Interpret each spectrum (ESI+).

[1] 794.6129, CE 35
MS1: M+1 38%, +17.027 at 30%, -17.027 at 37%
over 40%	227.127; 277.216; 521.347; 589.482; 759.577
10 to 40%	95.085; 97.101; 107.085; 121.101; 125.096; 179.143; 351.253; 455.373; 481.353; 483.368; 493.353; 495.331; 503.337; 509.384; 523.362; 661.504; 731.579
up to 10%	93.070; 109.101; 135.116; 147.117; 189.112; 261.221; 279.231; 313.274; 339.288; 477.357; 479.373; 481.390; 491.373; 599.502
Low-mass fragments fit 147.117 C11H15+, 135.116 C10H15+, 125.096 C8H13O+, 121.101 C9H13+, 109.101 C8H13+, 107.085 C8H11+, 97.101 C7H13+, 95.085 C7H11+, 93.070 C7H9+. Eluted at 350 s.

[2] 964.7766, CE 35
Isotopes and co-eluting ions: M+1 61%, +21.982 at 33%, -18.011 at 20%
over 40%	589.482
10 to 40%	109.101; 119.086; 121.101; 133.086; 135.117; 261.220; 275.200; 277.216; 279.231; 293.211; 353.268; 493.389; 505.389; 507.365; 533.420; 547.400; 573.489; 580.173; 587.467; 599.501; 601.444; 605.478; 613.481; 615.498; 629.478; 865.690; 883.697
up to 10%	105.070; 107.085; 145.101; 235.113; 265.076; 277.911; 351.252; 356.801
Low-mass fragments fit 145.101 C11H13+, 135.117 C10H15+, 133.086 C6H13O3+, 121.101 C9H13+, 119.086 C9H11+, 109.101 C8H13+, 107.085 C8H11+, 105.070 C8H9+. Eluted at 350 s.

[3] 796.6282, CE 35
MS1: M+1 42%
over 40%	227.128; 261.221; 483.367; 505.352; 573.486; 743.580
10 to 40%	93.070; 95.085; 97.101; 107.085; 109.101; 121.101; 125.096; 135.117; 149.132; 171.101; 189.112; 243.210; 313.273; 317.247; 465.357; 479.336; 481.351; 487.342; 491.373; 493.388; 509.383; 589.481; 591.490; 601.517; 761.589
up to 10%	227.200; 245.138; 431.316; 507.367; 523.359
Tentative composition C46H86NO9+. (p = 0.85). Eluted at 351 s.
Peak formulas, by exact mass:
  m/z 93.070 C7H9+
  m/z 95.085 C7H11+
  m/z 97.101 C7H13+
  m/z 107.085 C8H11+
  m/z 109.101 C8H13+
  m/z 121.101 C9H13+
  m/z 125.096 C8H13O+
  m/z 135.117 C10H15+
  m/z 149.132 C11H17+
  m/z 171.101 C9H15O3+
  m/z 189.112 C9H17O4+
  m/z 227.128 C12H19O4+
  m/z 227.200 C14H27O2+
  m/z 243.210 C18H27+
  m/z 245.138 C12H21O5+
  m/z 261.221 C18H29O+
  m/z 313.273 C19H37O3+
  m/z 317.247 C21H33O2+
  m/z 431.316 C27H43O4+
  m/z 465.357 C28H49O5+
  m/z 479.336 C28H47O6+
  m/z 481.351 C28H49O6+
  m/z 483.367 C28H51O6+
  m/z 491.373 C30H51O5+
  m/z 493.388 C30H53O5+
  m/z 507.367 C30H51O6+
  m/z 509.383 C30H53O6+
  m/z 573.486 C37H65O4+
  m/z 589.481 C37H65O5+
  m/z 601.517 C39H69O4+ (loss of C7H17NO5)
  m/z 743.580 C46H79O7+ (loss of 2 H2O + NH3)
  m/z 761.589 C46H81O8+ (loss of H2O + NH3)

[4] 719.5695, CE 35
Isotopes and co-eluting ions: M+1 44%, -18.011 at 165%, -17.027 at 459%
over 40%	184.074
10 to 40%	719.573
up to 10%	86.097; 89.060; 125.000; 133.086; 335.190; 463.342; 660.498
Ion C39H80N2O7P+, likely [M+H]+ of C39H79N2O7P; structure open. (p = 0.90). Eluted at 351 s.
Peak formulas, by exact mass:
  m/z 86.097 C5H12N+
  m/z 125.000 C2H6O4P+
  m/z 184.074 C12H10NO+
  m/z 719.573 precursor

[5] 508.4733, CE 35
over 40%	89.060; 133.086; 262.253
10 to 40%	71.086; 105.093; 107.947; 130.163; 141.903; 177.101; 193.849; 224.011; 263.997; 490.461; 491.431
Tentative composition C32H62NO3+. (p = 0.66). Eluted at 351 s.
Peak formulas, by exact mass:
  m/z 71.086 C5H11+
  m/z 262.253 C18H32N+
  m/z 490.461 C32H60NO2+ (loss of H2O)

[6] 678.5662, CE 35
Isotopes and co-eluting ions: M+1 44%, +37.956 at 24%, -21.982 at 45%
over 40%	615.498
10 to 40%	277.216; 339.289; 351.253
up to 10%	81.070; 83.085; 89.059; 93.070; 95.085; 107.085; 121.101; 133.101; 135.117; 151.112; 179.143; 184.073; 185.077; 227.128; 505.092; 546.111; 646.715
Tentative composition C41H76NO6+. Eluted at 351 s.
Peak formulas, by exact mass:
  m/z 81.070 C6H9+
  m/z 93.070 C7H9+
  m/z 95.085 C7H11+
  m/z 151.112 C10H15O+
  m/z 179.143 C12H19O+
  m/z 277.216 C18H29O2+
  m/z 339.289 C21H39O3+
  m/z 351.253 C21H35O4+
  m/z 615.498 C39H67O5+ (loss of C2H9NO)

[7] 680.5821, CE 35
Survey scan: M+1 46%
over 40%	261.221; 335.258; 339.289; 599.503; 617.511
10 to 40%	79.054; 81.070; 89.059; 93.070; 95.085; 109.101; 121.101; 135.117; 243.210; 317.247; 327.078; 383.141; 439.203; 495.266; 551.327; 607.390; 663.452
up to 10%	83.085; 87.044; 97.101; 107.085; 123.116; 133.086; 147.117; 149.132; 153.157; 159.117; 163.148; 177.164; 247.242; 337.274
Ion C41H78NO6+, likely [M+NH4]+ of C41H74O6; structure open. (p = 0.80). Eluted at 352 s.
Peak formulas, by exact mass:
  m/z 79.054 C6H7+
  m/z 81.070 C6H9+
  m/z 83.085 C6H11+
  m/z 87.044 C4H7O2+
  m/z 93.070 C7H9+
  m/z 95.085 C7H11+
  m/z 97.101 C7H13+
  m/z 107.085 C8H11+
  m/z 109.101 C8H13+
  m/z 121.101 C9H13+
  m/z 123.116 C9H15+
  m/z 135.117 C10H15+
  m/z 147.117 C11H15+
  m/z 149.132 C11H17+
  m/z 159.117 C12H15+
  m/z 163.148 C12H19+
  m/z 177.164 C13H21+
  m/z 243.210 C18H27+
  m/z 247.242 C18H31+
  m/z 261.221 C18H29O+
  m/z 317.247 C21H33O2+
  m/z 335.258 C21H35O3+
  m/z 337.274 C21H37O3+
  m/z 339.289 C21H39O3+
  m/z 599.503 C39H67O4+ (loss of C2H11NO2)
  m/z 617.511 C39H69O5+ (loss of C2H9NO)

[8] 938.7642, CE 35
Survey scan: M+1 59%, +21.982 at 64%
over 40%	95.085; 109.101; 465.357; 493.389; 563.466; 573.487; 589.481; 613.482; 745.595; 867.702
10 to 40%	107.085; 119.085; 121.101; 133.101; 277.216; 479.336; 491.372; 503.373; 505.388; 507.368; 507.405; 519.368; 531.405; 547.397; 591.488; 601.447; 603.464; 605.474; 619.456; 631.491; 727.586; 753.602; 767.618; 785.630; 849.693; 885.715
Low-mass fragments fit 133.101 C10H13+, 121.101 C9H13+, 119.085 C9H11+, 109.101 C8H13+, 107.085 C8H11+, 95.085 C7H11+. Eluted at 352 s.

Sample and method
Organism or sample type: Homo sapiens
Mass spectrometer: Obitrap ID-X Tribrid
Sample metadata: method: reversed-phase C18, positive ESI, lipidomics; material: tibial bone; decomposition stage: Fresh; time: 2-10 days (fresh, pre-placement); clinical group: deceased body donor
Study: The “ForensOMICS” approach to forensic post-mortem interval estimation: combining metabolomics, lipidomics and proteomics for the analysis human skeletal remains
